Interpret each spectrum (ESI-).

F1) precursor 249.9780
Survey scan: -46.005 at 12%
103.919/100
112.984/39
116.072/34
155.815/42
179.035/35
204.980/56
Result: Likely inorganic or metal-containing ion. This scan alone may not settle the call. Confidence 0.78. tR 574 s. Collision energy 21.5.

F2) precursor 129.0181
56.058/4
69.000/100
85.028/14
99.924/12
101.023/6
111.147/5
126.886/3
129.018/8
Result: Likely inorganic or metal-containing ion. This scan alone may not settle the call. Confidence 0.78. The spectrum may be mixed. tR 575 s. Collision energy 21.5.

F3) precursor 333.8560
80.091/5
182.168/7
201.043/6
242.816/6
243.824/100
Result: Likely inorganic or metal-containing ion. Confidence 0.65. tR 573 s. Collision energy 21.5.

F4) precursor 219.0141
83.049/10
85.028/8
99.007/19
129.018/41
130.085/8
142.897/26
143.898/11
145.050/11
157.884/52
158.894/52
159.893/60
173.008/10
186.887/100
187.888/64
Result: Likely inorganic or metal-containing ion. Confidence 0.80. The spectrum may be mixed. tR 577 s. Collision energy 21.5.

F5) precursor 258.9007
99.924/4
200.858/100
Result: Likely inorganic or metal-containing ion. This scan alone may not settle the call. Confidence 0.78. tR 576 s. Collision energy 21.5.

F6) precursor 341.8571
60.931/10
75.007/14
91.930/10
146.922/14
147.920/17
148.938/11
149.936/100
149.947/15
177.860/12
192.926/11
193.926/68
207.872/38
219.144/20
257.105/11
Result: Likely inorganic or metal-containing ion. Confidence 0.80. The spectrum may be mixed. tR 577 s. Collision energy 21.5.

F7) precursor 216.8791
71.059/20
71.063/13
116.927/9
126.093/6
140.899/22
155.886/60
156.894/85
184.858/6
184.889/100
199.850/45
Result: Likely inorganic or metal-containing ion. Confidence 0.80. tR 577 s. Collision energy 21.5.

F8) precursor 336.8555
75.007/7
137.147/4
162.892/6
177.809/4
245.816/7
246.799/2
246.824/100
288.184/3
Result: Likely inorganic or metal-containing ion. Confidence 0.80. tR 573 s. Collision energy 21.5.

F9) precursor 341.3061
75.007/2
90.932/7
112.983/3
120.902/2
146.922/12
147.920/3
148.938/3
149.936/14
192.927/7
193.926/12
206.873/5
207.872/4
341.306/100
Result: Best ion formula, uncertain: C21H41O3-. The spectrum may be mixed. tR 576 s. Collision energy 21.5.

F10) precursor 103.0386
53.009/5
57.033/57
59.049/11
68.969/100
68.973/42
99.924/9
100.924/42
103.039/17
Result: Neutral losses: CH2O2 to 57.033. The spectrum may be mixed. tR 577 s. Collision energy 21.5.

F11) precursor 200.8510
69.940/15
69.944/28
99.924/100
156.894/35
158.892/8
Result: Likely inorganic or metal-containing ion. Confidence 0.80. The spectrum may be mixed. tR 573 s. Collision energy 21.5.

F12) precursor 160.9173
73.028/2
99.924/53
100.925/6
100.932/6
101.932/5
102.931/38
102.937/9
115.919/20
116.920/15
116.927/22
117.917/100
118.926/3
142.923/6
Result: Likely inorganic or metal-containing ion. Confidence 0.80. The spectrum may be mixed. tR 576 s. Collision energy 21.5.

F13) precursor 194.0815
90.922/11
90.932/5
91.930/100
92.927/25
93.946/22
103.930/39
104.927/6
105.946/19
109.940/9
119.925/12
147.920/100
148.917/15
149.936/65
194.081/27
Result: Likely inorganic or metal-containing ion. Confidence 0.80. The spectrum may be mixed. tR 572 s. Collision energy 21.5.

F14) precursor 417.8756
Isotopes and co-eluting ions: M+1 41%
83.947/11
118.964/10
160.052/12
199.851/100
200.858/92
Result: Likely inorganic or metal-containing ion. Confidence 0.65. tR 574 s. Collision energy 21.5.

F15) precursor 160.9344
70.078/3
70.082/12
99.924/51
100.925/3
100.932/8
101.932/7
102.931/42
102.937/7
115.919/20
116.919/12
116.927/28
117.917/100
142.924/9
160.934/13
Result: Likely inorganic or metal-containing ion. Confidence 0.80. The spectrum may be mixed. tR 574 s. Collision energy 21.5.

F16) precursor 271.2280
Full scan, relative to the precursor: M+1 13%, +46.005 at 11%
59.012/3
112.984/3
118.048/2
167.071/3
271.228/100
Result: Best ion formula, uncertain: C16H31O3-. tR 573 s. Collision energy 21.5.

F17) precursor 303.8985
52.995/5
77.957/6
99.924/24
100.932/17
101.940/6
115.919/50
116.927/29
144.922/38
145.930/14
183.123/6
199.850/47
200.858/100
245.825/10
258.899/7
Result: Likely inorganic or metal-containing ion. Confidence 0.80. tR 573 s. Collision energy 21.5.

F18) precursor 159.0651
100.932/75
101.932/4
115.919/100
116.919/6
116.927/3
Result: Likely inorganic or metal-containing ion. Confidence 0.80. The spectrum may be mixed. tR 577 s. Collision energy 21.5.

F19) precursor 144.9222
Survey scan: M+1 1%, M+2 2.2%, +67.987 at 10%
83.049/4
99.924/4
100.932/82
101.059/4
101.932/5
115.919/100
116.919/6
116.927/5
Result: Likely inorganic or metal-containing ion. Confidence 0.80. tR 578 s. Collision energy 21.5.

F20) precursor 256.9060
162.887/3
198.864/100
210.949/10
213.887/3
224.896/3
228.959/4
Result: Likely inorganic or metal-containing ion. This scan alone may not settle the call. Confidence 0.78. tR 574 s. Collision energy 21.5.

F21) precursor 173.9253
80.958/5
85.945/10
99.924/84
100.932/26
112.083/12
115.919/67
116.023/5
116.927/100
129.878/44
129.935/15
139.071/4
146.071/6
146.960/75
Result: Likely inorganic or metal-containing ion. Confidence 0.80. tR 575 s. Collision energy 21.5.

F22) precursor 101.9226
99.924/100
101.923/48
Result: Likely inorganic or metal-containing ion. This scan alone may not settle the call. Confidence 0.78. The spectrum may be mixed. tR 571 s. Collision energy 21.5.

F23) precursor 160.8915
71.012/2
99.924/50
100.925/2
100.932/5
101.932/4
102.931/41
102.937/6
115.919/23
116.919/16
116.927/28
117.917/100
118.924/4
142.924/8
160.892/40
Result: Likely inorganic or metal-containing ion. Confidence 0.80. The spectrum may be mixed. tR 571 s. Collision energy 21.5.

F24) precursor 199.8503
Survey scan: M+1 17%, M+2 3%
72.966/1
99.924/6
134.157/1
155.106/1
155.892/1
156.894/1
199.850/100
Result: Likely inorganic or metal-containing ion. Confidence 0.80. tR 573 s. Collision energy 21.5.

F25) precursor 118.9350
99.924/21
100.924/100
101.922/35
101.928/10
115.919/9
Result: Likely inorganic or metal-containing ion. This scan alone may not settle the call. Confidence 0.78. The spectrum may be mixed. tR 571 s. Collision energy 21.5.

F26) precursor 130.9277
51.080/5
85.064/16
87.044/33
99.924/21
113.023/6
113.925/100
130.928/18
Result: Likely inorganic or metal-containing ion. Confidence 0.80. The spectrum may be mixed. tR 575 s. Collision energy 21.5.

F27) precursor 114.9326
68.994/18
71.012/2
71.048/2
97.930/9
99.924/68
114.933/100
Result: Likely inorganic or metal-containing ion. This scan alone may not settle the call. Confidence 0.78. tR 572 s. Collision energy 21.5.

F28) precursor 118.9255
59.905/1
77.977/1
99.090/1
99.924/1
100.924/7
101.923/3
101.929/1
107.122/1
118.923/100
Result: Likely inorganic or metal-containing ion. Confidence 0.80. The spectrum may be mixed. tR 577 s. Collision energy 21.5.

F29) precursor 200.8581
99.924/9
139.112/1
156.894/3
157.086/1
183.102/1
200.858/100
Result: Likely inorganic or metal-containing ion. Confidence 0.80. tR 577 s. Collision energy 21.5.

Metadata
Organism or sample type: Solanum lycopersicum
Acquired on: Thermo Q Exactive Plus Orbitrap
Study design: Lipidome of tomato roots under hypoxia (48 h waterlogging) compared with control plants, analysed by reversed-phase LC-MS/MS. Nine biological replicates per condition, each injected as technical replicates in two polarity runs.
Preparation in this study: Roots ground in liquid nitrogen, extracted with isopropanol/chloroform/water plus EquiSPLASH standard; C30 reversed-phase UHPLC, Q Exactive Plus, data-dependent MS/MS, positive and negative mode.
Run details: strain: Moneymaker; extract: isopropanol/chloroform/methanol lipid extraction; material: roots; treatment: hypoxia (48 h waterlogging); method: C30 reversed phase, negative mode
Study: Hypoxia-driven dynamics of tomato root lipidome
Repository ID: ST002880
